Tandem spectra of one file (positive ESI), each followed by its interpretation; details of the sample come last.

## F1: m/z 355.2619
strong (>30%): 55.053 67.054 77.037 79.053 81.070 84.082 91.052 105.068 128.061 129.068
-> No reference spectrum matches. No confident formula. Low-mass fragments fit 84.082 C5H10N+, 81.070 C6H9+, 55.053 C4H7+. Commonly read as 84.082 (lysine or pipecolate immonium), though other structures fit. It comes off at 112 s.

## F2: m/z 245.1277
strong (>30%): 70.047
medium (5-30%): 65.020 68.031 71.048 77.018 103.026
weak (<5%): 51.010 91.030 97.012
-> Tentative composition C14H17N2O2+. This scan alone may not settle the call. Much of the strong signal is not assigned to this ion. It comes off at 75 s.

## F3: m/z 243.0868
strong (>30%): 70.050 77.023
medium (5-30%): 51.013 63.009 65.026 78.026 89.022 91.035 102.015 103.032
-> [M+H]+ of C12H10N4O2: lumichrome, Cc1cc2nc3[nH]c(=O)[nH]c(=O)c3nc2cc1C. Class: Pteridines and derivatives. This scan alone may not settle the call. Estimated probability 0.91. It comes off at 77 s.
Chance of each structure for C12H10N4O2 [M+H]+: 0.91 lumichrome, Cc1cc2nc3[nH]c(=O)[nH]c(=O)c3nc2cc1C | 0.09 other

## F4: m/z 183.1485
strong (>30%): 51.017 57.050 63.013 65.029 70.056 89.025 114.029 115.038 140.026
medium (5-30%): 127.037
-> Tentative composition C10H19N2O+. This scan alone may not settle the call. Much of the strong signal is not assigned to this ion. It comes off at 69 s.

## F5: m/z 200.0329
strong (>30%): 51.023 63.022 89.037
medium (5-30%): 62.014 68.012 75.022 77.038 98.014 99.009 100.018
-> Likely formula C11H5NO3 ([M+H]+, ion C11H6NO3+). Estimated probability 0.76. It comes off at 95 s.
Assigned peaks: 63.022 = C5H3+ | 68.012 = C3H2NO+
Chance of each structure for C11H5NO3 [M+H]+: 0.33 benzo[f][1,2]benzoxazole-4,9-dione, O=C1c2ccccc2C(=O)c2oncc21 | 0.11 benzo[f][1,3]benzoxazole-4,9-dione, O=C1c2ccccc2C(=O)c2ocnc21 | 0.06 furo[3,2-g]quinoline-4,9-dione, O=C1c2cccnc2C(=O)c2occc21 | 0.50 other

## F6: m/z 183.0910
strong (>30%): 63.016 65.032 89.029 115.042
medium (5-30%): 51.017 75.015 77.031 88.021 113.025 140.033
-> Tentative composition C12H11N2+. This scan alone may not settle the call. Much of the strong signal is not assigned to this ion. It comes off at 66 s.

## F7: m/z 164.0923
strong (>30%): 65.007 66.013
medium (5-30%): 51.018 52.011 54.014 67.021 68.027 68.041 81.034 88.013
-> The ion is C7H10N5+. This scan alone may not settle the call. Much of the strong signal is not assigned to this ion. It comes off at 71 s.

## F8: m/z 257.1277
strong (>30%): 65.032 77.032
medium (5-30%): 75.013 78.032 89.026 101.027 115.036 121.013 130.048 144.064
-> Tentative composition C15H17N2O2+. This scan alone may not settle the call. Much of the strong signal is not assigned to this ion. It comes off at 65 s.

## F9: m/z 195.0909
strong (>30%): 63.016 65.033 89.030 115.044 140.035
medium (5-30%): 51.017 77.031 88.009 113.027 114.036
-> The ion is C13H11N2+. This scan alone may not settle the call. Much of the strong signal is not assigned to this ion. It comes off at 66 s.

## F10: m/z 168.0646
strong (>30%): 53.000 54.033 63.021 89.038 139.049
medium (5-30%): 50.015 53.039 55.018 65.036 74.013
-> Tentative composition C8H10NO3+. Estimated probability 0.68. It comes off at 92 s.
Assigned peaks: 53.000 = C3HO+ | 53.039 = C4H5+ | 54.033 = C3H4N+ | 55.018 = C3H3O+ | 63.021 = C5H3+ | 89.038 = C7H5+

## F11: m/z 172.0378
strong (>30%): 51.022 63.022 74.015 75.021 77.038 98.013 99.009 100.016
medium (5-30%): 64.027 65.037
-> Tentative composition C10H6NO2+. Estimated probability 0.77. It comes off at 96 s.
Assigned peaks: 51.022 = C4H3+ | 63.022 = C5H3+

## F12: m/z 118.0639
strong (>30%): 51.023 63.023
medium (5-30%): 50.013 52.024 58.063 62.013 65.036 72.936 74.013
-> The ion is C8H8N+. This scan alone may not settle the call. Estimated probability 0.97. It comes off at 85 s.
Assigned peaks: 51.023 = C4H3+ | 63.023 = C5H3+

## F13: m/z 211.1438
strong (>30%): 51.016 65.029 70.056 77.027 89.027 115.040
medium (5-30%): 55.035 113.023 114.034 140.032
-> Tentative composition C11H19N2O2+. This scan alone may not settle the call. Much of the strong signal is not assigned to this ion. It comes off at 67 s.

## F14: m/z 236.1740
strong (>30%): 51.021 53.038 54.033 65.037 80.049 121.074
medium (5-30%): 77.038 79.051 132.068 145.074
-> Likely formula C13H21N3O ([M+H]+, ion C13H22N3O+). Estimated probability 0.78. It comes off at 82 s.
Assigned peaks: 53.038 = C4H5+ | 54.033 = C3H4N+ | 65.037 = C5H5+ | 77.038 = C6H5+ | 80.049 = C5H6N+ | 121.074 = C7H9N2+

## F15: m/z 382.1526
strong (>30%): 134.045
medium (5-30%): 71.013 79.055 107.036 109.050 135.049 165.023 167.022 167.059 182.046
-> [M+H]+ of C16H23N5O4S; best candidate, uncertain: CSc1nc(NCC=C(C)C)c2ncn(C3OC(CO)C(O)C3O)c2n1. Estimated probability 0.60. It comes off at 97 s.
Assigned peaks: 71.013 = C3H3O2+ | 79.055 = C6H7+ | 107.036 = C4H3N4+
Chance of each structure for C16H23N5O4S [M+H]+: 0.60 CSc1nc(NCC=C(C)C)c2ncn(C3OC(CO)C(O)C3O)c2n1 | 0.40 other

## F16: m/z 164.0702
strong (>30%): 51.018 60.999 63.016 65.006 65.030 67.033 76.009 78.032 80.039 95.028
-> Tentative composition C9H10NO2+. This scan alone may not settle the call. Much of the strong signal is not assigned to this ion. It comes off at 66 s.

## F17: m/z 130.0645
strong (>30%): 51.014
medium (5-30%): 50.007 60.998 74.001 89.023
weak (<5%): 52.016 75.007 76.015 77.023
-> Tentative composition C9H8N+. Much of the strong signal is not assigned to this ion. It comes off at 78 s.

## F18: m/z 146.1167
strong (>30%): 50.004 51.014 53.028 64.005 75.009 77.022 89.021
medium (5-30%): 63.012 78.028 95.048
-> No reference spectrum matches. No confident formula. It comes off at 98 s.

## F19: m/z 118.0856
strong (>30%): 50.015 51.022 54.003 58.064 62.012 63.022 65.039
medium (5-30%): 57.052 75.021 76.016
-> Tentative composition C5H12NO2+. Estimated probability 0.67. It comes off at 90 s.
Assigned peaks: 51.022 = C4H3+ | 58.064 = C3H8N+ | 65.039 = C5H5+

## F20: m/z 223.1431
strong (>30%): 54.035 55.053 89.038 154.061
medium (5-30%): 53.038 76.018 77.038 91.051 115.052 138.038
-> Tentative composition C12H19N2O2+. This scan alone may not settle the call. Estimated probability 0.73. It comes off at 87 s.
Assigned peaks: 53.038 = C4H5+ | 54.035 = C3H4N+ | 55.053 = C4H7+ | 77.038 = C6H5+ | 89.038 = C7H5+ | 91.051 = C2H7N2O2+

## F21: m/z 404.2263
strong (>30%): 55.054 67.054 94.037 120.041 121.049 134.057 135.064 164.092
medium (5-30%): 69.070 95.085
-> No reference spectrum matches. No confident formula. Low-mass fragments fit 69.070 C5H9+, 67.054 C5H7+, 55.054 C4H7+. It comes off at 98 s.

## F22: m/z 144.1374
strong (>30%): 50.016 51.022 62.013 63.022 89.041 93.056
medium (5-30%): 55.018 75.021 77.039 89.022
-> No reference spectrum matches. Formula candidates: C8H18NO+, score 0.68. The first would be C8H17NO as [M+H]+. Under C8H18NO+: peaks explained: 55.018 C3H3O+, 51.022 C4H3+. It comes off at 95 s.

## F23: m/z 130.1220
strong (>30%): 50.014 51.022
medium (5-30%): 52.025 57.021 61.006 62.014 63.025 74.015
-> Tentative composition C7H16NO+. Estimated probability 0.57. It comes off at 81 s.
Assigned peaks: 51.022 = C4H3+

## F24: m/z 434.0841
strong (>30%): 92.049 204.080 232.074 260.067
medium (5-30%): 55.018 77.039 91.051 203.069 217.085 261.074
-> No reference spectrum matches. Formula candidates: C21H17NNaO8+, score 0.10. Low-mass fragments fit 92.049 C6H6N+, 77.039 C6H5+, 55.018 C3H3O+. It comes off at 93 s.

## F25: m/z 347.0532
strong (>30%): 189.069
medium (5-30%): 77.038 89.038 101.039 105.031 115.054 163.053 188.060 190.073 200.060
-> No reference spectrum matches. Formula candidates: C12H15N2O8S+, score 0.26. It comes off at 100 s.

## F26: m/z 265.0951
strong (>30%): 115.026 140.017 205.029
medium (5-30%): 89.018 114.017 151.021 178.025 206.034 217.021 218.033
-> Tentative composition C16H13N2O2+. This scan alone may not settle the call. Much of the strong signal is not assigned to this ion. It comes off at 75 s.

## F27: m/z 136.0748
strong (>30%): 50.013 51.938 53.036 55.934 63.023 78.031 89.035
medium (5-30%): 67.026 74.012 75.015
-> The ion is C8H10NO+. Much of the strong signal is not assigned to this ion. It comes off at 83 s.

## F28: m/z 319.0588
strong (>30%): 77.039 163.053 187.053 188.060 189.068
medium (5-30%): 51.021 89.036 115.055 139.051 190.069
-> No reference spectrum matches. Formula candidates: C11H15N2O7S+, score 0.43. Low-mass fragments fit 77.039 C6H5+. It comes off at 101 s.

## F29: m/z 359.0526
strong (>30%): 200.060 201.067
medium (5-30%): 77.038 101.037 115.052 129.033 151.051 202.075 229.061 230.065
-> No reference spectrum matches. Formula candidates: C13H15N2O8S+, score 0.47. It comes off at 103 s.

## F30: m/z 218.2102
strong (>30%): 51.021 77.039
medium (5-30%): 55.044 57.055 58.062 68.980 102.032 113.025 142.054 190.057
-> Tentative composition C12H28NO2+. This scan alone may not settle the call. Much of the strong signal is not assigned to this ion. It comes off at 81 s.

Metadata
Sample origin: Antarctic bacteria
Acquired on: Agilent QTOF
Study design: Antarctic bacterial strains were grown in several culture media and exposed to elicitors (sodium nitroprusside, lipopolysaccharide, coculture) to activate silent secondary metabolite production. Ethyl acetate extracts were profiled by LC-QTOF-MS/MS and molecular networking, with uninoculated media as controls.
Preparation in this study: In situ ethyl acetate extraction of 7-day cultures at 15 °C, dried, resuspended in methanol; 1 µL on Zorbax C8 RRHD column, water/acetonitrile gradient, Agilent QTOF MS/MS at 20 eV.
Run details: medium: YES; treatment: lipopolysaccharide (LPS)
Data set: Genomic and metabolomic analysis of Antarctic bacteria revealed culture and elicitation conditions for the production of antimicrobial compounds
Tags: Metabolome, Antarctic, Bacteria
